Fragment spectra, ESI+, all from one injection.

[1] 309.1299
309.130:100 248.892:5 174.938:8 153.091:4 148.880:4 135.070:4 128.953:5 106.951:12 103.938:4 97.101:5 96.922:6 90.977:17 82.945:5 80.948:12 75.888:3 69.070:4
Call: Tentative composition C14H22NaO6+. Another ion of the same compound would help confirm this. Retention 4.3 min.

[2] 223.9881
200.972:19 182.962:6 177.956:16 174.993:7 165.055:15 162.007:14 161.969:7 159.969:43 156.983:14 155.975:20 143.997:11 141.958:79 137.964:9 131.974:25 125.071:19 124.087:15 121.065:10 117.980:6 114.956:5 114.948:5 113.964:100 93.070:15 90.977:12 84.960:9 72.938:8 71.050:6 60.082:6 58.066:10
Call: Likely inorganic or metal-containing ion. (p = 0.80). Retention 4.0 min.

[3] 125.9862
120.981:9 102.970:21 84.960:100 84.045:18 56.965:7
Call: Likely calcium adduct ion: CaC3H4NO2+. (p = 0.65). Retention 4.0 min.

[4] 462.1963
279.346:3 279.014:3 275.778:3 270.142:3 269.138:17[C14H21O5+] 252.130:19 251.127:77[C14H19O4+] 210.120:14 209.117:100[C12H17O3+] 207.956:3 170.042:3 140.169:3 128.954:7 90.977:3 80.948:3 52.059:2
Call: Tentative composition C20H32NO11+. This scan alone may not settle the call. (p = 0.74). Retention 3.9 min.

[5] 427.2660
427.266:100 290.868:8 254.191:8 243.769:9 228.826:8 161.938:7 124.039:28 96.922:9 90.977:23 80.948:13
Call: Ion formula C21H40NaO7+; adduct and structure open. Another ion of the same compound would help confirm this. Retention 4.1 min.

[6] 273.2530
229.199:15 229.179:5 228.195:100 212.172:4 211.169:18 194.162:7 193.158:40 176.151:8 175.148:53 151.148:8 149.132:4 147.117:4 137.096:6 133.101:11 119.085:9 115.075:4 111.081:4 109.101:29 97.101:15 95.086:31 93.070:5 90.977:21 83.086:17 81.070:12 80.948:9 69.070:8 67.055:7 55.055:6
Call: Neutral losses: C2H7N to 228.195. Fragments with one fitting formula: 97.101 C7H13+. Ranked ion formulas (unconfirmed): C15H33N2O2+ 0.24. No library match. Retention 4.2 min.

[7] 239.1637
198.221:100 175.148:11[C13H19+ loss of CH2O2 + H2O] 167.154:27 163.074:9 135.117:11[C10H15+] 126.128:28 125.132:15[C9H17+] 123.117:10[C9H15+] 123.080:17[C8H11O+] 121.101:12[C9H13+] 111.117:52[C8H15+] 109.101:21[C8H13+] 109.065:11[C7H9O+] 100.112:96 99.081:10[C6H11O+] 97.101:42[C7H13+] 95.086:31[C7H11+] 90.977:39 85.102:11[C6H13+] 83.086:52[C6H11+] 81.070:20[C6H9+] 80.948:22 69.070:80[C5H9+] 67.055:12[C5H7+] 60.045:44 58.066:11 57.071:19[C4H9+] 55.055:25[C4H7+]
Call: Ion formula C14H23O3+; adduct and structure open. (p = 0.98). Retention 4.3 min.

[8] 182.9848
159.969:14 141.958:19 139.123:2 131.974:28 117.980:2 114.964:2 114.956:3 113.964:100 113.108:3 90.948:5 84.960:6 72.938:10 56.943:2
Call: Likely inorganic or metal-containing ion. (p = 0.80). Retention 4.1 min.

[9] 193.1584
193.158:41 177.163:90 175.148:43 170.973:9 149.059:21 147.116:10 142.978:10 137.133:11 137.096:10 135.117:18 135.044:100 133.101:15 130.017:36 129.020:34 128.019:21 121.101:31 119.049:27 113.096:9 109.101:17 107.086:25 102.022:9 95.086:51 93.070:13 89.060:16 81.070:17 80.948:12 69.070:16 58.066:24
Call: Ion formula C13H21O+; adduct and structure open. Retention 4.0 min.

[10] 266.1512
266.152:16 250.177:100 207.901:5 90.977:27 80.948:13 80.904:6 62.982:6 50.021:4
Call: Tentative composition C13H25KNO2+. Another ion of the same compound would help confirm this. Some main peaks are unassigned, so the spectrum may be mixed. Retention 4.2 min.

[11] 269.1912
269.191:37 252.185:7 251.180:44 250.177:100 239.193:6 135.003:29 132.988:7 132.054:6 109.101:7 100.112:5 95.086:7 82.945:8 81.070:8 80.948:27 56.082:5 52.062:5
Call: Fragments with one fitting formula: 109.101 C8H13+. No confident formula. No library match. Retention 4.1 min.

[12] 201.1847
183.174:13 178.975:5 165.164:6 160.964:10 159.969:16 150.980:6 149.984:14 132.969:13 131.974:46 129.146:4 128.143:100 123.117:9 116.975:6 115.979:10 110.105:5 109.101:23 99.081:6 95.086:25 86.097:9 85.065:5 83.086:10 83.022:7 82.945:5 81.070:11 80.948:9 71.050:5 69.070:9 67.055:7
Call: C12H25O2+; most likely C12H24O2 as [M+H]+. No structure assigned. Some main peaks are unassigned, so the spectrum may be mixed. Retention 4.2 min.

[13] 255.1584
255.158:14[C14H23O4+ (precursor)] 212.237:10 196.141:12 195.138:100[C12H19O2+ loss of C2H4O2] 167.143:8[C11H19O+ loss of C3H4O3] 162.928:6 151.148:13[C11H19+] 149.132:16[C11H17+] 139.075:21[C8H11O2+] 133.086:6 128.953:29 124.831:6 123.117:6[C9H15+] 120.987:10 109.101:18[C8H13+] 97.928:7 95.086:9[C7H11+] 89.060:6 83.086:7[C6H11+] 82.945:12 80.948:20 80.942:6 69.070:10[C5H9+] 57.071:19[C4H9+] 56.919:5
Call: C14H23O4+; most likely C14H22O4 as [M+H]+. No structure assigned. (p = 0.88). Retention 4.2 min.

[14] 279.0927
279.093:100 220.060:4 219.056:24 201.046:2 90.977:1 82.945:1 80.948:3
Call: Tentative composition C18H16OP+. Retention 4.2 min.

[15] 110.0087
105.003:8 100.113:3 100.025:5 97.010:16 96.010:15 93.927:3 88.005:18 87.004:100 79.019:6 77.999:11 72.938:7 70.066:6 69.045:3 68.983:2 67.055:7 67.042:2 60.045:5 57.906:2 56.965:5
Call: Likely magnesium adduct ion: MgC3H4NO2+. (p = 0.94). Retention 4.1 min.

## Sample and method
Sample origin: Homo sapiens
Mass spectrometer: Q Exactive
Material: blood plasma
Dataset: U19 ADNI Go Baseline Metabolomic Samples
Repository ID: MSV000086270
